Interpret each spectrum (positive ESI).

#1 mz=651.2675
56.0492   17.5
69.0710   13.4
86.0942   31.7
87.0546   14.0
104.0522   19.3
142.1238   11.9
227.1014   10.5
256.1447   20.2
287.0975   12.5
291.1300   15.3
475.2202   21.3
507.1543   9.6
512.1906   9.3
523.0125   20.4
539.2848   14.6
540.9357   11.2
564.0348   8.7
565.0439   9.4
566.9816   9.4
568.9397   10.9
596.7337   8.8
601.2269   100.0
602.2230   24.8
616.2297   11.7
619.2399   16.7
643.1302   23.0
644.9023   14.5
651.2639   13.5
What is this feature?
Mass differences fit CH4O to 619.2399, H2O + NH3 to 616.2297. Low-mass fragments fit 87.0546 C3H7N2O+, 56.0492 C3H6N+. No formula scored well. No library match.

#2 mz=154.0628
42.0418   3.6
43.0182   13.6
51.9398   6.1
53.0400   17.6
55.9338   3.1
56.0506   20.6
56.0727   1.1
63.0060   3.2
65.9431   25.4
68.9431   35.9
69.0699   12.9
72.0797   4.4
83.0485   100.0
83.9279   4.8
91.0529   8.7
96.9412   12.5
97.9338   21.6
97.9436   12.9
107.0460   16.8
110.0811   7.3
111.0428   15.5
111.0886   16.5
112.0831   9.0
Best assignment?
Low-mass fragments fit 56.0506 C3H6N+, 43.0182 C2H3O+. No formula scored well. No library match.

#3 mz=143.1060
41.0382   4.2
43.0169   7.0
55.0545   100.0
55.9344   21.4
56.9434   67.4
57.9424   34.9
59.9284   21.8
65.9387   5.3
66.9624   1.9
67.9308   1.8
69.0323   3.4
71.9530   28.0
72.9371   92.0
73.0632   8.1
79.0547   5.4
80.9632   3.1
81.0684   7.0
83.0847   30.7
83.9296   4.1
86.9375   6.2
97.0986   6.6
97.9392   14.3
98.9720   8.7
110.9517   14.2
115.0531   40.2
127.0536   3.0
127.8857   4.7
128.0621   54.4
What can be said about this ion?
Tentative composition C8H15O2+. Much of the strong signal is not assigned to this ion.

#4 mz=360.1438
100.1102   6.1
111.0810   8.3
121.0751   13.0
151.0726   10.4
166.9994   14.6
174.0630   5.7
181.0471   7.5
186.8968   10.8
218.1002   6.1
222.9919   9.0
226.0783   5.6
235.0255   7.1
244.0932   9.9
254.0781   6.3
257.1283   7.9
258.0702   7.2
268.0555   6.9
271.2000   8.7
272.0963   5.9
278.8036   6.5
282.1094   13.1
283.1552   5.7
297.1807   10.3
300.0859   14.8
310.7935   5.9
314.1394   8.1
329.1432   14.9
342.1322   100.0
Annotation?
Tentative composition C19H22NO6+. (p = 0.81).
Annotated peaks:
  342.1322 C19H20NO5+ (loss of H2O)
  314.1394 C18H20NO4+ (loss of CH2O2)
  300.0859 C16H14NO5+ (loss of C3H8O)
  282.1094 C14H18O6+•
  111.0810 C7H11O+

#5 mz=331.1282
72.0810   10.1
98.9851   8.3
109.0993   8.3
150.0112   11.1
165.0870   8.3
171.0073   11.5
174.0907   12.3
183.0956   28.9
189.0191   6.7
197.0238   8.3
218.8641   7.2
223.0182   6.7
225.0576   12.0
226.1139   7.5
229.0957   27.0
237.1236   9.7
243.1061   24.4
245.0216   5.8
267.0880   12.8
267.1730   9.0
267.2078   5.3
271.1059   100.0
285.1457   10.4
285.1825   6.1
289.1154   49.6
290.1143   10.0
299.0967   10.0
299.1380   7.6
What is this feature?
Mass differences fit C2H2O to 289.1154, C2H4O2 to 271.1059. Low-mass fragments fit 72.0810 C4H10N+. No formula scored well. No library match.

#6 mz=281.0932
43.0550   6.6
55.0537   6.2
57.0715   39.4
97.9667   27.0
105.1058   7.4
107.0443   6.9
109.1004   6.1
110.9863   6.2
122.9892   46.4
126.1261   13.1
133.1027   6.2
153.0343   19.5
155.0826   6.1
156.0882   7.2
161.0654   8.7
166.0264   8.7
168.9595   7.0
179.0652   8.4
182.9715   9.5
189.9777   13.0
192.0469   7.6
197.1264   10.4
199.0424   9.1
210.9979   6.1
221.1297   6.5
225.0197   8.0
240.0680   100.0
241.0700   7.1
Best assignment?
Low-mass fragments fit 55.0537 C4H7+, 43.0550 C3H7+. No formula scored well. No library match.

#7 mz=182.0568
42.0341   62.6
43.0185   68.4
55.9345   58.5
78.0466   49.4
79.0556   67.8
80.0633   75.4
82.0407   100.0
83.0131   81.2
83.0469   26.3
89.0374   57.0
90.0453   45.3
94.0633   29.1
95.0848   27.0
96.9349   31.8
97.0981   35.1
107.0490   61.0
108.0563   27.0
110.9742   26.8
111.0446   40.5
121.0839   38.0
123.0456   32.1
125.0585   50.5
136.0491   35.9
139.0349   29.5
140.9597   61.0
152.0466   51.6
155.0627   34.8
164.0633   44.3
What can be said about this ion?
Tentative composition C7H8N3O3+. This spectrum alone may not be enough to confirm it.

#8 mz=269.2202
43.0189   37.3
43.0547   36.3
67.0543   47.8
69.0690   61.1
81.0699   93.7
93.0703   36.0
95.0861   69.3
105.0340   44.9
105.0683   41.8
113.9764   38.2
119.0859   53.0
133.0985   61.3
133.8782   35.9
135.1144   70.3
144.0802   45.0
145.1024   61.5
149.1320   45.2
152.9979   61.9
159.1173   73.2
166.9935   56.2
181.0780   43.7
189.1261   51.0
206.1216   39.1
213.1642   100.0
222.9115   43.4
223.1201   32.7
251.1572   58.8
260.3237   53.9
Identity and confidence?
The ion at 135.1144 would be the monomer if this is a proton-bound dimer. Low-mass fragments fit 149.1320 C11H17+, 69.0690 C5H9+, 67.0543 C5H7+, 43.0547 C3H7+, 43.0189 C2H3O+. No formula scored well. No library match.

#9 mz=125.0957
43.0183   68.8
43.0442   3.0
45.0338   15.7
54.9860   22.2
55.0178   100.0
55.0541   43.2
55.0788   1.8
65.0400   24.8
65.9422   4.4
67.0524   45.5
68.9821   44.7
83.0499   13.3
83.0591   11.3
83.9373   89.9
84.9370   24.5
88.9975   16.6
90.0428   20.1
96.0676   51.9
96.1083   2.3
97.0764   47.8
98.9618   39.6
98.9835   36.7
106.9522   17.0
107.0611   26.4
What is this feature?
Tentative composition C8H13O+. Much of the strong signal is not assigned to this ion.

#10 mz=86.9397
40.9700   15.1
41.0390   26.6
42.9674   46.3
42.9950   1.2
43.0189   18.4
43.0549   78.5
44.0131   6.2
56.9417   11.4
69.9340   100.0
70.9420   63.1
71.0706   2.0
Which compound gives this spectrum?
No formula scored well. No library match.

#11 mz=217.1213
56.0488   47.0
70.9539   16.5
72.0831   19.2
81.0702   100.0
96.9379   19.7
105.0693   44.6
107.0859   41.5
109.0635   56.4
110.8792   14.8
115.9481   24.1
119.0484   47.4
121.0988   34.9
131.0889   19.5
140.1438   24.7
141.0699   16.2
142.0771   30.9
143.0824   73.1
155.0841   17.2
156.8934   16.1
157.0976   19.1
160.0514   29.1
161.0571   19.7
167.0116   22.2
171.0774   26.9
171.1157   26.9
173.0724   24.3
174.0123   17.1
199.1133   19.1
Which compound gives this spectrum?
Tentative composition C14H17O2+.

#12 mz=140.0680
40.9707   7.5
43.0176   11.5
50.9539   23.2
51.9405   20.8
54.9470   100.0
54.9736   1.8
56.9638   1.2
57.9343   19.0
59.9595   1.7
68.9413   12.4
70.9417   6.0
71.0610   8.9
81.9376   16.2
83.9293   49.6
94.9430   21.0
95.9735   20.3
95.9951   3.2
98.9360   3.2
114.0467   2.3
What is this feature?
Likely inorganic or metal-containing ion. A better scan would help confirm this. (p = 0.78).

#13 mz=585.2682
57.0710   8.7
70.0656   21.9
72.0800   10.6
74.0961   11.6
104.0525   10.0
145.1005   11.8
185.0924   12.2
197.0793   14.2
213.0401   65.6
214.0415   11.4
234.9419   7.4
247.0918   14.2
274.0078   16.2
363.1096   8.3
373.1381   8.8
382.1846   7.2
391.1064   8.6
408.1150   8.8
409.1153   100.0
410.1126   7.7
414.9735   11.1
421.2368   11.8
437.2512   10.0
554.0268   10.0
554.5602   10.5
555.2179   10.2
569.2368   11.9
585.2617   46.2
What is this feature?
Low-mass fragments fit 145.1005 C11H13+, 74.0961 C4H12N+, 72.0800 C4H10N+, 70.0656 C4H8N+, 57.0710 C4H9+. Often a marker: 70.0656 (proline immonium); isomers are possible. No formula scored well. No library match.

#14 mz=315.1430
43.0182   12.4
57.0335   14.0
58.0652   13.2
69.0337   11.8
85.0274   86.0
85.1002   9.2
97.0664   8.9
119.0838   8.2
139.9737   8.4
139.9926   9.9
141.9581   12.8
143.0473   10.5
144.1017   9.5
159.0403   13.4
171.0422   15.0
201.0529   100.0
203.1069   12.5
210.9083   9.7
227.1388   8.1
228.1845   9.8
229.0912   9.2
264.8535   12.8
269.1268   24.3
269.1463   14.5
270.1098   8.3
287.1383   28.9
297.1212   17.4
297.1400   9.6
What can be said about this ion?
Low-mass fragments fit 85.1002 C6H13+, 58.0652 C3H8N+, 57.0335 C3H5O+, 43.0182 C2H3O+. No formula scored well. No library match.

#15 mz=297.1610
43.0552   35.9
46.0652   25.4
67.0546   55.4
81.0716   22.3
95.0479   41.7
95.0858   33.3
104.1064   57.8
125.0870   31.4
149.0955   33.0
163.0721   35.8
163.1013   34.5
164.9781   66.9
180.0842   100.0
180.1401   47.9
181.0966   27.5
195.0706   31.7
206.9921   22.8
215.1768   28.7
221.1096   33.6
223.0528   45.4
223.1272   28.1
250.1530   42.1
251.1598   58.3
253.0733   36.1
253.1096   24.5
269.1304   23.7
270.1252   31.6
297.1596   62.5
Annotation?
Mass differences fit C2H4 to 269.1304. Low-mass fragments fit 104.1064 C5H14NO+, 95.0858 C7H11+, 67.0546 C5H7+, 46.0652 C2H8N+, 43.0552 C3H7+. Often a marker: 104.1064 (choline); isomers are possible. No formula scored well. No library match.

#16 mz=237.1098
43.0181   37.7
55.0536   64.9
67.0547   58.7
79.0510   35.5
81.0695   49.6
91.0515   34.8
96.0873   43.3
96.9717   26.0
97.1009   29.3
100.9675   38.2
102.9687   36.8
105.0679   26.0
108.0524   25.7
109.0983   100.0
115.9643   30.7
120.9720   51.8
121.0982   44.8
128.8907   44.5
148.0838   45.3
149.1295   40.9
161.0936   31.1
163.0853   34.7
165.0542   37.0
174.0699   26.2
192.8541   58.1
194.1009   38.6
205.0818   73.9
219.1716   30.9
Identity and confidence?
Tentative composition C11H18NaO4+. (p = 0.54).
Annotated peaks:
  205.0818 C10H14NaO3+ (loss of CH4O)
  161.0936 C9H14NaO+ (loss of C2H4O3)
  97.1009 C7H13+
  81.0695 C6H9+
  67.0547 C5H7+
  55.0536 C4H7+
  43.0181 C2H3O+

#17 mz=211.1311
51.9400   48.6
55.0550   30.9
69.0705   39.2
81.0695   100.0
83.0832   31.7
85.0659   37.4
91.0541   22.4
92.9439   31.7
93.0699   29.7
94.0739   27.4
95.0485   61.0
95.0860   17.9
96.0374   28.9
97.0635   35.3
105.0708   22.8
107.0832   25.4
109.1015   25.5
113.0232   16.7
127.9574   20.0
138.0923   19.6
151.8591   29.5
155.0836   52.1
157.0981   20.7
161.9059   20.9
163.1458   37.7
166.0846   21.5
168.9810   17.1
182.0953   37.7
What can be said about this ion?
Mass differences fit 3 H2O to 157.0981. Low-mass fragments fit 138.0923 C8H12NO+, 113.0232 C5H5O3+, 93.0699 C7H9+, 91.0541 C7H7+, 85.0659 C5H9O+, 81.0695 C6H9+, 69.0705 C5H9+, 55.0550 C4H7+. Often a marker: 91.0541 (benzyl or tropylium); isomers are possible. No formula scored well. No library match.

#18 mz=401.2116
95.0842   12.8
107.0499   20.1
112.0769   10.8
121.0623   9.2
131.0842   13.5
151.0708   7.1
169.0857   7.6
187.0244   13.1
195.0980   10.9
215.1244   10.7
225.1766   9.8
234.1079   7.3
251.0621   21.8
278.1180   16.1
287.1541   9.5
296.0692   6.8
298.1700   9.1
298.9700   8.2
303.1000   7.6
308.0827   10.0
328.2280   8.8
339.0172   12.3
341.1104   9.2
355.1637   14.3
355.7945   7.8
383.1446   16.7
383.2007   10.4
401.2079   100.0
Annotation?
Mass differences fit H2O to 383.2007. Low-mass fragments fit 107.0499 C7H7O+. No formula scored well. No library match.

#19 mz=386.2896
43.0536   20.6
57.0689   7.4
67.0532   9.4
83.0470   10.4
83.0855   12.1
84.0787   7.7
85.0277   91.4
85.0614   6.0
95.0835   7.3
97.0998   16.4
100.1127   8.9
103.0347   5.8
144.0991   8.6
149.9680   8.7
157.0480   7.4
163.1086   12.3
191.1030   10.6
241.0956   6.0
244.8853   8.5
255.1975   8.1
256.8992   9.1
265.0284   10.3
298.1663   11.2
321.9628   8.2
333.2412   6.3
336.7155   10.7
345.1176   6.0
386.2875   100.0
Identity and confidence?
Tentative composition C21H40NO5+. Class: Fatty Acyls. (p = 0.88).
Annotated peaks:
  386.2875 C21H40NO5+ precursor
  333.2412 C21H33O3+ (loss of 2 H2O + NH3)
  100.1127 C6H14N+
  85.0277 C4H5O2+
  83.0855 C6H11+
  67.0532 C5H7+
  57.0689 C4H9+
  43.0536 C3H7+

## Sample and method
Source: Homo sapiens
Mass spectrometer: 6545 Q-TOF LC/MS
Study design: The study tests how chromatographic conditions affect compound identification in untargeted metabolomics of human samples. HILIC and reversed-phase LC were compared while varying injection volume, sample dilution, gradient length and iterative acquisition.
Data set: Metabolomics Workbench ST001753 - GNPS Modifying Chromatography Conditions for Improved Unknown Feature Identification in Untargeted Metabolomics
